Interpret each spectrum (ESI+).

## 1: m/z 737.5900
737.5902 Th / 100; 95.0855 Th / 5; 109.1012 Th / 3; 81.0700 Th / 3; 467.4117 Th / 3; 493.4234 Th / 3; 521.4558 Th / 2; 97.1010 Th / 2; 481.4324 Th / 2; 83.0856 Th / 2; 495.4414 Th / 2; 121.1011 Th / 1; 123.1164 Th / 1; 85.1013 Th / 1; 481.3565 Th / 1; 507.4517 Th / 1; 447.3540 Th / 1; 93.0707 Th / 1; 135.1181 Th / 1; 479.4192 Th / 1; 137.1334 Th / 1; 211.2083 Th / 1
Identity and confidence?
Small ions: 137.1334 C10H17+, 109.1012 C8H13+, 97.1010 C7H13+, 95.0855 C7H11+, 93.0707 C7H9+, 85.1013 C6H13+, 83.0856 C6H11+, 81.0700 C6H9+. tR 9.9 min.

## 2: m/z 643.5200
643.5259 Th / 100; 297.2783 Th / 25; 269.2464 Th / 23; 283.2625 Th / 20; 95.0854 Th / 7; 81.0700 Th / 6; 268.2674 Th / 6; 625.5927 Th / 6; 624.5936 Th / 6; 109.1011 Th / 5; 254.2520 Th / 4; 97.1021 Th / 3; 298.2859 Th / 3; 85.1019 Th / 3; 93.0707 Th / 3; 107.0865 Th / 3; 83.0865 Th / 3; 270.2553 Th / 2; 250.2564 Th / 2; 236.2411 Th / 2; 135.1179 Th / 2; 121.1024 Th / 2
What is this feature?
Small ions: 109.1011 C8H13+, 107.0865 C8H11+, 95.0854 C7H11+, 93.0707 C7H9+, 85.1019 C6H13+, 81.0700 C6H9+. Candidate ion formulas, none certain: C43H67N2O2+, score 0.10. tR 9.9 min.

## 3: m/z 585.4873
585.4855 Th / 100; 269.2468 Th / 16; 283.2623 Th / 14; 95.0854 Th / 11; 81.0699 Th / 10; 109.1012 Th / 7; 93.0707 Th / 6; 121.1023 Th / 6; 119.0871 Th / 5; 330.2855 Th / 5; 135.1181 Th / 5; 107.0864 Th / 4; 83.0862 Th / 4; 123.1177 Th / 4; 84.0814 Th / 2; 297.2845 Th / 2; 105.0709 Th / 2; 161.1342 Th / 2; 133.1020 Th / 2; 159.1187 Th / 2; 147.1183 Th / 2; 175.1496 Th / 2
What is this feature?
Small ions: 133.1020 C10H13+, 109.1012 C8H13+, 107.0864 C8H11+, 95.0854 C7H11+, 93.0707 C7H9+, 84.0814 C5H10N+, 83.0862 C6H11+, 81.0699 C6H9+. tR 9.9 min.

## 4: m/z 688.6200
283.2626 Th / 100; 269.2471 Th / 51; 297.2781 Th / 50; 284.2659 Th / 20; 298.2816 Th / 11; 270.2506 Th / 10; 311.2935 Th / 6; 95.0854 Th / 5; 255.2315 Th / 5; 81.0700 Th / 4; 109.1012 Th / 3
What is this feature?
Candidate ion formulas, none certain: C44H82NO4+, score 0.30. tR 9.9 min.

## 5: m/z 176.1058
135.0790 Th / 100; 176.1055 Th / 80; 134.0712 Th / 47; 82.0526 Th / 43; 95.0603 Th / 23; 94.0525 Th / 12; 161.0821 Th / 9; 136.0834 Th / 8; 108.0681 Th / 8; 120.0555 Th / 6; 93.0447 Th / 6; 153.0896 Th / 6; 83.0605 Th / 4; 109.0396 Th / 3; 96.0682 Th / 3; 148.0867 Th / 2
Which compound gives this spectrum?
Tentative composition C11H14NO+. This spectrum alone may not be enough to confirm it. tR 9.9 min.

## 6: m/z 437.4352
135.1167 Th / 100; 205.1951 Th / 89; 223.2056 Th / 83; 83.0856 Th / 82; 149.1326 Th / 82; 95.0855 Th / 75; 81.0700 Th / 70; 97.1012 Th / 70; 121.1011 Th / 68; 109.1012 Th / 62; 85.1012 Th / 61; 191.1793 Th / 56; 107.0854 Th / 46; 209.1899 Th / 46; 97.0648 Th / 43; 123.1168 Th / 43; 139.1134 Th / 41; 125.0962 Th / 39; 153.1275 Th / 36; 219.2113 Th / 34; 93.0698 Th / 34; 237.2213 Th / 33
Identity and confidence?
Candidate ion formulas, none certain: C29H57O2+, score 0.76. Assuming C29H57O2+: peaks explained: 237.2213 C16H29O+, 223.2056 C15H27O+, 219.2113 C16H27+, 209.1899 C14H25O+, 205.1951 C15H25+, 191.1793 C14H23+, 153.1275 C10H17O+, 149.1326 C11H17+, 125.0962 C8H13O+, 109.1012 C8H13+, 107.0854 C8H11+, 97.1012 C7H13+, 97.0648 C6H9O+, 95.0855 C7H11+, 93.0698 C7H9+, 85.1012 C6H13+, 83.0856 C6H11+, 81.0700 C6H9+. tR 9.9 min.

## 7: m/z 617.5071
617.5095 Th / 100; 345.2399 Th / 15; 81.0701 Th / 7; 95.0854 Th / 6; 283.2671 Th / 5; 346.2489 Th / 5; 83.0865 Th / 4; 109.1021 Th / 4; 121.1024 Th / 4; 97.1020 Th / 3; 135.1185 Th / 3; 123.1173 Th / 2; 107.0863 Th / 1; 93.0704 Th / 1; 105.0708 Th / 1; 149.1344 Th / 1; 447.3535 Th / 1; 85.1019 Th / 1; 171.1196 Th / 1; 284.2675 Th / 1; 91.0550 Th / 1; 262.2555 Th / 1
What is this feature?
Tentative composition C37H70NaO5+. tR 9.9 min.
Fragment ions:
81.0701 = C6H9+
83.0865 = C6H11+
85.1019 = C6H13+
91.0550 = C7H7+
93.0704 = C7H9+
95.0854 = C7H11+
97.1020 = C7H13+
105.0708 = C8H9+
107.0863 = C8H11+
109.1021 = C8H13+
345.2399 = C20H34NaO3+
617.5095 = C37H70NaO5+ (precursor)

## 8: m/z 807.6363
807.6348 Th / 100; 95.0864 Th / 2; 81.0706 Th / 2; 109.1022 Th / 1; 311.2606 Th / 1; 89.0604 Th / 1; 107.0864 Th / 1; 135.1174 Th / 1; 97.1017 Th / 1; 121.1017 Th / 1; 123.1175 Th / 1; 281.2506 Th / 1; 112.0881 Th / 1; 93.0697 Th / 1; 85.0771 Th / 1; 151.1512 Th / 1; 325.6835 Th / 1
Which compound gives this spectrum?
Tentative composition C46H88NaO9+. Another ion of the same compound would help confirm this. tR 9.9 min.
Fragment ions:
81.0706 = C6H9+
93.0697 = C7H9+
95.0864 = C7H11+
97.1017 = C7H13+
107.0864 = C8H11+
807.6348 = C46H88NaO9+ (precursor)

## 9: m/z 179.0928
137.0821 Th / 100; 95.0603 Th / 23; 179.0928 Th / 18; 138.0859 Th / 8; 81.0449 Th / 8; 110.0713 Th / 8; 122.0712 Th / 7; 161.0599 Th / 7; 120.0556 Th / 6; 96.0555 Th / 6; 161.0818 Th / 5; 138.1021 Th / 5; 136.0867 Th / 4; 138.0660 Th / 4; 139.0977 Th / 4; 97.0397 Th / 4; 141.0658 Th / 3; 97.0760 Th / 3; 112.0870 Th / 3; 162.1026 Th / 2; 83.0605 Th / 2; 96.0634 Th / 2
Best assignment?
Ion C8H11N4O+, likely [M+H]+ of C8H10N4O; structure open. tR 9.9 min.
Fragment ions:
81.0449 = C4H5N2+ (C4H6N2O lost)
95.0603 = C5H7N2+ (C3H4N2O lost)
96.0555 = C4H6N3+ (C4H5NO lost)
110.0713 = C5H8N3+ (C3H3NO lost)
120.0556 = C6H6N3+ (C2H5NO lost)
122.0712 = C6H8N3+ (C2H3NO lost)
136.0867 = C7H10N3+ (HNCO lost)
137.0821 = C6H9N4+ (C2H2O lost)
161.0818 = C8H9N4+ (H2O lost)
179.0928 = C8H11N4O+ (precursor)

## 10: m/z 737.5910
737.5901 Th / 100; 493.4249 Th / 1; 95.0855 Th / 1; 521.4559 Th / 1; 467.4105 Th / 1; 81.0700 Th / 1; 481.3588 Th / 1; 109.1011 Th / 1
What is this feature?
Tentative composition C44H81O8+. tR 10.0 min.
Fragment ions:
81.0700 = C6H9+
95.0855 = C7H11+
109.1011 = C8H13+
467.4105 = C29H55O4+
493.4249 = C31H57O4+
521.4559 = C33H61O4+
737.5901 = C44H81O8+ (precursor)

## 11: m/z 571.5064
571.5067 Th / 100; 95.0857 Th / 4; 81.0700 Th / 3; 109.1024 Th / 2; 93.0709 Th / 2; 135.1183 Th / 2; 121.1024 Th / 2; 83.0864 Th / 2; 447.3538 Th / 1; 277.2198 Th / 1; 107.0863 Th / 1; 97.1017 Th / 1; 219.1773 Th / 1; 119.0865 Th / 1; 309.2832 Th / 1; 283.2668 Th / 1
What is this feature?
Tentative composition C36H68NaO3+. Another ion of the same compound would help confirm this. tR 10.0 min.

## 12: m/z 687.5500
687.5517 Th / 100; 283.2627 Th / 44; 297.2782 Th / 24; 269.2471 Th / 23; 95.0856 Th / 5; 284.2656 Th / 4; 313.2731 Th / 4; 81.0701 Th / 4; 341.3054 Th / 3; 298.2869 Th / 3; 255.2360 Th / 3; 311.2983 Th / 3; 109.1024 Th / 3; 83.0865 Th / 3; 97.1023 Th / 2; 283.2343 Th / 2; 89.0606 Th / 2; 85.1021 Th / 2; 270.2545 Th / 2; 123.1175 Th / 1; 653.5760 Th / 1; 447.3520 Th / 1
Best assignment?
Small ions: 95.0856 C7H11+, 81.0701 C6H9+. Candidate ion formulas, none certain: C38H75N2O8+, score 0.13. tR 10.0 min.

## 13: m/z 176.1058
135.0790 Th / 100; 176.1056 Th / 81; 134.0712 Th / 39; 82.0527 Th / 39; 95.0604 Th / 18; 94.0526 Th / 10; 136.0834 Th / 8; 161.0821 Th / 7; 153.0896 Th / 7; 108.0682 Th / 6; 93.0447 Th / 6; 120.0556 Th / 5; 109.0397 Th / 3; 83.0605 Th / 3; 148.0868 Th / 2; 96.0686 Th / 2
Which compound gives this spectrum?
Tentative composition C11H14NO+. This spectrum alone may not be enough to confirm it. tR 10.0 min.

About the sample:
Organisms in the study include: Homo sapiens, Propionibacterium acnes
Instrument: Q Exactive
Preparation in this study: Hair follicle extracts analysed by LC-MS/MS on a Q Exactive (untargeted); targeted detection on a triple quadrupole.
Dataset: hair follicles propimycin detection
MassIVE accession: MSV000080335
